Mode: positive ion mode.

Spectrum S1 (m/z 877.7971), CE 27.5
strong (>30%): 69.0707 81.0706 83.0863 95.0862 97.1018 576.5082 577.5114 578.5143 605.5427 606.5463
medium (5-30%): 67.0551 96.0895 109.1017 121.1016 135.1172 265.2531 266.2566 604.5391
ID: Composition C54H105N2O6+; not identified further. This ion alone may not settle the call. (p = 0.97). Observed at 1215 s.
Peak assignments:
  606.5463: C38H72NO4+
  265.2531: C18H33O+
  135.1172: C10H15+
  121.1016: C9H13+
  109.1017: C8H13+
  97.1018: C7H13+
  95.0862: C7H11+
  83.0863: C6H11+
  81.0706: C6H9+
  69.0707: C5H9+
  67.0551: C5H7+

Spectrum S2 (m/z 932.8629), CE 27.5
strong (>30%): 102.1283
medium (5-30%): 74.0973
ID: Ion formula probably C59H114NO6+. This scan alone may not settle the call. (p = 0.79). Observed at 1216 s.

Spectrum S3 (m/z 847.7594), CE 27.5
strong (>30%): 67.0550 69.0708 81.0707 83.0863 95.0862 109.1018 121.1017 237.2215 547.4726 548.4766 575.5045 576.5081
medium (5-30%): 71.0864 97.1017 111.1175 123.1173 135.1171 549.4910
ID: Composition C53H100NO6+; not identified further. Class: Glycerolipids. The selected precursor is its M+1 isotope peak. (p = 0.98). Observed at 1216 s.

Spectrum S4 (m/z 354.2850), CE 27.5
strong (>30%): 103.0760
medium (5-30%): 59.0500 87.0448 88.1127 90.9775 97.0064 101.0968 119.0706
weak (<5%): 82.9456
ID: Ion C17H40NO6+, likely [M+NH4]+ of C17H36O6; structure open. Class: Organooxygen compounds. (p = 0.90). Observed at 1216 s.
Structure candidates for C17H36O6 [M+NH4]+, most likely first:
  CCCCOCCOCCOCOCCOCCOCCCC: 0.23
  other: 0.77
Peak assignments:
  119.0706: C5H11O3+
  103.0760: C5H11O2+
  101.0968: C6H13O+
  87.0448: C4H7O2+
  59.0500: C3H7O+

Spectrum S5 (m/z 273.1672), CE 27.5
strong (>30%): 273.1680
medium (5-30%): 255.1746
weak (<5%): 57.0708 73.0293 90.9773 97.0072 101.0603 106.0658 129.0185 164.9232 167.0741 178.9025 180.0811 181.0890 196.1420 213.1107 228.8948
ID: Composition C12H26NaO5+; not identified further. This ion alone may not settle the call. Observed at 1217 s.

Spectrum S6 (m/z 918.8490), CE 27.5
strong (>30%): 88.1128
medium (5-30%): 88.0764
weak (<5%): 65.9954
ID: Small ions: 88.1128 C5H14N+, 88.0764 C4H10NO+. Observed at 1218 s.

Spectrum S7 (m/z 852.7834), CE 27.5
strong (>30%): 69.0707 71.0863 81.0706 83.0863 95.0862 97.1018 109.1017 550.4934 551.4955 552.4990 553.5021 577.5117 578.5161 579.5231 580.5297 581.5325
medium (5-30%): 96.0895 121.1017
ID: Small ions: 121.1017 C9H13+, 109.1017 C8H13+, 97.1018 C7H13+, 95.0862 C7H11+, 83.0863 C6H11+, 81.0706 C6H9+, 71.0863 C5H11+, 69.0707 C5H9+. Observed at 1219 s.

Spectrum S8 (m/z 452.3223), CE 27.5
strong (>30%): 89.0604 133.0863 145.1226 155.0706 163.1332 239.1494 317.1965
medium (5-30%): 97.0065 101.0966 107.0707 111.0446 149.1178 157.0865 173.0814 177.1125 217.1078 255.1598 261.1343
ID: Likely Bis[2-(2-butoxyethoxy)ethyl] hexandioate, CCCCOCCOCCOC(=O)CCCCC(=O)OCCOCCOCCCC (C22H42O8, [M+NH4]+). (p = 0.72). Observed at 1219 s.
Structure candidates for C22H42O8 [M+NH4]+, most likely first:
  Bis[2-(2-butoxyethoxy)ethyl] hexandioate, CCCCOCCOCCOC(=O)CCCCC(=O)OCCOCCOCCCC: 0.72
  other: 0.28
Peak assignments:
  239.1494: C10H23O6+
  217.1078: C10H17O5+
  177.1125: C8H17O4+
  173.0814: C8H13O4+
  163.1332: C8H19O3+ (piece *OCCOCCOCCCC)
  157.0865: C8H13O3+
  155.0706: C8H11O3+
  149.1178: C7H17O3+
  145.1226: C8H17O2+ (piece *CCOCCOCCCC)
  133.0863: C6H13O3+
  111.0446: C6H7O2+
  107.0707: C4H11O3+
  101.0966: C6H13O+ (piece *CCOCCCC)
  89.0604: C4H9O2+

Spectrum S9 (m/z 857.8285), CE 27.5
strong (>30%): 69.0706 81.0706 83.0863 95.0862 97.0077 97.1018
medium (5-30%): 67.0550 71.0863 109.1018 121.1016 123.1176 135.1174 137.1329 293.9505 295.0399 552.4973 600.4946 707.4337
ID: Small ions: 137.1329 C10H17+, 135.1174 C10H15+, 123.1176 C9H15+, 121.1016 C9H13+, 109.1018 C8H13+, 97.1018 C7H13+, 95.0862 C7H11+, 83.0863 C6H11+, 81.0706 C6H9+, 71.0863 C5H11+, 69.0706 C5H9+, 67.0550 C5H7+. Observed at 1222 s.

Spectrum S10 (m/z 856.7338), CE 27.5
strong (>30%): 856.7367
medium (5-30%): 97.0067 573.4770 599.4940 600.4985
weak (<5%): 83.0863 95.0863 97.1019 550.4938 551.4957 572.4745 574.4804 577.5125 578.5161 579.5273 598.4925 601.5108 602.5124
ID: Small ions: 97.1019 C7H13+, 95.0863 C7H11+, 83.0863 C6H11+. Observed at 1222 s.

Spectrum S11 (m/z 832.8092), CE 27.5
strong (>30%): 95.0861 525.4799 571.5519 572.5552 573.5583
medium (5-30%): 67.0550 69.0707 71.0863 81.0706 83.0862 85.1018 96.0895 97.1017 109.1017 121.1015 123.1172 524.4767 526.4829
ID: Small ions: 123.1172 C9H15+, 121.1015 C9H13+, 109.1017 C8H13+, 97.1017 C7H13+, 95.0861 C7H11+, 85.1018 C6H13+, 83.0862 C6H11+, 81.0706 C6H9+, 71.0863 C5H11+, 69.0707 C5H9+, 67.0550 C5H7+. Observed at 1222 s.

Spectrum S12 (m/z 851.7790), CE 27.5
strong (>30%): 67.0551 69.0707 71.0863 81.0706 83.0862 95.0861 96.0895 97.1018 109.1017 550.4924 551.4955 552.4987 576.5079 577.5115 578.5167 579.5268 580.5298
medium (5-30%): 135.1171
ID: Composition C52H103N2O6+; not identified further. This ion alone may not settle the call. (p = 0.90). Observed at 1223 s.
Peak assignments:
  578.5167: C36H68NO4+
  135.1171: C10H15+
  109.1017: C8H13+
  97.1018: C7H13+
  95.0861: C7H11+
  83.0862: C6H11+
  81.0706: C6H9+
  71.0863: C5H11+
  69.0707: C5H9+
  67.0551: C5H7+

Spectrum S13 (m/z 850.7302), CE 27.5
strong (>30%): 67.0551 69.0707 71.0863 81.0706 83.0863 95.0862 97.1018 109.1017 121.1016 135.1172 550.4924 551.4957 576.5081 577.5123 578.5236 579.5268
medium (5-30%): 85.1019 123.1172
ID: Small ions: 135.1172 C10H15+, 123.1172 C9H15+, 121.1016 C9H13+, 109.1017 C8H13+, 97.1018 C7H13+, 95.0862 C7H11+, 85.1019 C6H13+, 83.0863 C6H11+, 81.0706 C6H9+, 71.0863 C5H11+, 69.0707 C5H9+, 67.0551 C5H7+. The spectrum may be mixed. Observed at 1223 s.

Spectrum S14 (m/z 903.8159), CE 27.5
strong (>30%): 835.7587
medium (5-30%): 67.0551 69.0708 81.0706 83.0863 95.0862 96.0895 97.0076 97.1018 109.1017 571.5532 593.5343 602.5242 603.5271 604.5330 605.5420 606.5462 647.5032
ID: Composition C56H107N2O6+; not identified further. This ion alone may not settle the call. Observed at 1224 s.

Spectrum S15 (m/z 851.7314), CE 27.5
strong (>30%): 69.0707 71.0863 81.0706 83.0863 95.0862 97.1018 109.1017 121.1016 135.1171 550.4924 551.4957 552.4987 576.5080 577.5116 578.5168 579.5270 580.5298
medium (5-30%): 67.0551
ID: Small ions: 135.1171 C10H15+, 121.1016 C9H13+, 109.1017 C8H13+, 97.1018 C7H13+, 95.0862 C7H11+, 83.0863 C6H11+, 81.0706 C6H9+, 71.0863 C5H11+, 69.0707 C5H9+, 67.0551 C5H7+. The spectrum may be mixed. Observed at 1224 s.

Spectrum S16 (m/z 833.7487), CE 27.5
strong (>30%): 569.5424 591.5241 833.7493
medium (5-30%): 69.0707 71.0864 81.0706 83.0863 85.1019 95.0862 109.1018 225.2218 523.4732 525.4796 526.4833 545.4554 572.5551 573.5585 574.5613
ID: Small ions: 109.1018 C8H13+, 95.0862 C7H11+, 85.1019 C6H13+, 83.0863 C6H11+, 81.0706 C6H9+, 71.0864 C5H11+, 69.0707 C5H9+. Observed at 1225 s.

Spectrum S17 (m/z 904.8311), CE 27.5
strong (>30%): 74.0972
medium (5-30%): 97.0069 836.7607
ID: Ion formula probably C57H110NO6+. (p = 0.83). Observed at 1225 s.

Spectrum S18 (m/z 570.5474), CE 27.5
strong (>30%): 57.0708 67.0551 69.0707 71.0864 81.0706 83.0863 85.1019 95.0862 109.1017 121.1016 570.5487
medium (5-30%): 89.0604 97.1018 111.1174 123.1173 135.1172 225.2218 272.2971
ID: Ion formula probably C35H72NO4+. The call may need more than this one scan. (p = 0.72). Observed at 1226 s.
Peak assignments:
  570.5487: precursor
  225.2218: C15H29O+
  135.1172: C10H15+
  123.1173: C9H15+
  121.1016: C9H13+
  111.1174: C8H15+
  109.1017: C8H13+
  97.1018: C7H13+
  95.0862: C7H11+
  85.1019: C6H13+
  83.0863: C6H11+
  81.0706: C6H9+
  71.0864: C5H11+
  69.0707: C5H9+
  67.0551: C5H7+
  57.0708: C4H9+

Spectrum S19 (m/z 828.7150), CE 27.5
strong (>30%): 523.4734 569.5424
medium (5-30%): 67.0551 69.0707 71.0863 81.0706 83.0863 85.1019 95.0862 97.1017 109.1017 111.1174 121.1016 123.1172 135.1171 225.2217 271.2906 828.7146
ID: Composition C51H96NaO6+; not identified further. Class: Glycerolipids. The selected precursor is its M+1 isotope peak. (p = 0.90) The spectrum may be mixed. Observed at 1226 s.

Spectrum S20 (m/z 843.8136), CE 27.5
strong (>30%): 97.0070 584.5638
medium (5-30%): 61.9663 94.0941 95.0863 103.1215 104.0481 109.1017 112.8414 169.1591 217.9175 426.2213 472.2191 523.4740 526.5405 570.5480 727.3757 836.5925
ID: Small ions: 169.1591 C11H21O+, 109.1017 C8H13+, 95.0863 C7H11+. Observed at 1227 s.

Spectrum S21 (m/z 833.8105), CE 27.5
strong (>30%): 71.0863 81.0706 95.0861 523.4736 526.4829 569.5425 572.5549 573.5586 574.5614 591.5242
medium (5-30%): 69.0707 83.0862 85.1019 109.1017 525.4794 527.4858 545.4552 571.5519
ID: Small ions: 109.1017 C8H13+, 95.0861 C7H11+, 85.1019 C6H13+, 83.0862 C6H11+, 81.0706 C6H9+, 71.0863 C5H11+, 69.0707 C5H9+. The spectrum may be mixed. Observed at 1227 s.

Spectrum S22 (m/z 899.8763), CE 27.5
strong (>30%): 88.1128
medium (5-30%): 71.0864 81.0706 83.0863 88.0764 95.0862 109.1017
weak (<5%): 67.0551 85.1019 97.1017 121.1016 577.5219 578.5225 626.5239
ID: Small ions: 109.1017 C8H13+, 95.0862 C7H11+, 88.1128 C5H14N+, 88.0764 C4H10NO+, 83.0863 C6H11+, 81.0706 C6H9+, 71.0864 C5H11+. Observed at 1227 s.

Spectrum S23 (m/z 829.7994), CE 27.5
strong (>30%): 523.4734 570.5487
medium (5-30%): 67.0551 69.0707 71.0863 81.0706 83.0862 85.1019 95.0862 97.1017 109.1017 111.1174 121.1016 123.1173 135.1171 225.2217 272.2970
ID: Small ions: 135.1171 C10H15+, 123.1173 C9H15+, 121.1016 C9H13+, 111.1174 C8H15+, 109.1017 C8H13+, 97.1017 C7H13+, 95.0862 C7H11+, 85.1019 C6H13+, 83.0862 C6H11+, 81.0706 C6H9+, 71.0863 C5H11+, 69.0707 C5H9+, 67.0551 C5H7+. Observed at 1228 s.

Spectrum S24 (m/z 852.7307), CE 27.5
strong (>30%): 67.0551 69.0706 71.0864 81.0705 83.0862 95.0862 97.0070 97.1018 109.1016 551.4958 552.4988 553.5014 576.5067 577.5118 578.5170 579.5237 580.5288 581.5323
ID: Small ions: 109.1016 C8H13+, 97.1018 C7H13+, 95.0862 C7H11+, 83.0862 C6H11+, 81.0705 C6H9+, 71.0864 C5H11+, 69.0706 C5H9+. Observed at 1230 s.

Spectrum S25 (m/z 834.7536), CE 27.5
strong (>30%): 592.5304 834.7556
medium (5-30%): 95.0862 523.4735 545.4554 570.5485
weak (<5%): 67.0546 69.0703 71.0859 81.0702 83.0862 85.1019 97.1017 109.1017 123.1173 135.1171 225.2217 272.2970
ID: Ion formula probably C52H100NO6+. (p = 0.58). Observed at 1231 s.
Peak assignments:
  834.7556: precursor
  570.5485: C35H72NO4+
  523.4735: C33H63O4+
  272.2970: C17H38NO+
  225.2217: C15H29O+
  135.1171: C10H15+
  123.1173: C9H15+
  109.1017: C8H13+
  97.1017: C7H13+
  95.0862: C7H11+
  85.1019: C6H13+
  83.0862: C6H11+
  81.0702: C6H9+
  71.0859: C5H11+
  69.0703: C5H9+
  67.0546: C5H7+

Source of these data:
Sample origin: Homo sapiens
MS platform: Thermo Q Exactive Orbitrap
Study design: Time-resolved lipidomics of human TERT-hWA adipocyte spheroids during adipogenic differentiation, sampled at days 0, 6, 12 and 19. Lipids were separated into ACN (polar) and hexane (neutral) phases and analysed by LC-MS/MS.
Run details: method: hexane phase; reversed phase C18; positive mode; material: Adipocyte spheroids; strain: TERT-hWA; treatment: adipogenic differentiation cocktail; extract: hexane phase; time: day 6
Data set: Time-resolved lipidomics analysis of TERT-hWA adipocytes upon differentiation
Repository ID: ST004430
